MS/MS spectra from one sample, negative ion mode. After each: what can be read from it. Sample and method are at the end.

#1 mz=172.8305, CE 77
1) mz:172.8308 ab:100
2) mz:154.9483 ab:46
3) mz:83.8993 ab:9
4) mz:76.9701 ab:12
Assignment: Likely inorganic or metal-containing ion. This scan alone may not settle the call. Estimated probability 0.78. Eluted at 5.4 min.

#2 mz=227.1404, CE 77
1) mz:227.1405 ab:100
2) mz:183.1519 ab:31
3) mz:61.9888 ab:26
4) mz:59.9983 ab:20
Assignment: Composition C11H19N2O3-; not identified further. This scan alone may not settle the call. The spectrum may be mixed. Eluted at 5.4 min.

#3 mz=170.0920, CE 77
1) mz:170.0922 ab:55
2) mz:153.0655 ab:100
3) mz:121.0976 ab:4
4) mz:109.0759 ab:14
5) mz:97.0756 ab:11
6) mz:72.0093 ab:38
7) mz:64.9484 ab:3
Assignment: Mass differences fit NH3 to 153.0655. No formula scored well. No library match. Eluted at 5.4 min.

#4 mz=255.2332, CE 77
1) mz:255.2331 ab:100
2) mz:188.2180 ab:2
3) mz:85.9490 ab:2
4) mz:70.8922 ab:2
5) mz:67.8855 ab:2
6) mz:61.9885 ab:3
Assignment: Composition C16H31O2-; not identified further. Eluted at 5.4 min.

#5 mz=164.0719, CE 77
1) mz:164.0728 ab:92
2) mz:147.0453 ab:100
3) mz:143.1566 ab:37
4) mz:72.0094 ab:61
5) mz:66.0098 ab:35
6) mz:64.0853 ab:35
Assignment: [M-H]- of C9H11NO2; a weak lead is Phenylalanine, NC(Cc1ccccc1)C(=O)O or something close to it. Estimated probability 0.52. Eluted at 5.4 min.
Peaks: 72.0094 C2H2NO2- (loss of C7H8); 147.0453 C9H7O2- (loss of NH3); 164.0728 C9H10NO2- precursor
Ranked candidates for C9H11NO2 [M-H]-: Phenylalanine, NC(Cc1ccccc1)C(=O)O (0.48); none of these (0.52)

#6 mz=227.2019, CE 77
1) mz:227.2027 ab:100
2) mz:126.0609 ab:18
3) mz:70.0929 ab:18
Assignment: Ion formula probably C14H27O2-. This scan alone may not settle the call. The spectrum may be mixed. Eluted at 5.4 min.

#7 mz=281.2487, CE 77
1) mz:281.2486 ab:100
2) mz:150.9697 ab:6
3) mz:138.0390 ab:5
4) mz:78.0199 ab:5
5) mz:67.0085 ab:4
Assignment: Composition C18H33O2-; not identified further. Eluted at 5.4 min.

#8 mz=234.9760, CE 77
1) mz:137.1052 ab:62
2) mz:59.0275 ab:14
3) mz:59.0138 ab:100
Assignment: Likely inorganic or metal-containing ion. This scan alone may not settle the call. Estimated probability 0.78. Eluted at 5.4 min.

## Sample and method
Source: Escherichia coli
MS platform: Thermo Orbitrap Exploris 240
Time: 0 h
Dose: 4x MIC
Strain: clinical isolate
Material: bacterial cell pellet
Title: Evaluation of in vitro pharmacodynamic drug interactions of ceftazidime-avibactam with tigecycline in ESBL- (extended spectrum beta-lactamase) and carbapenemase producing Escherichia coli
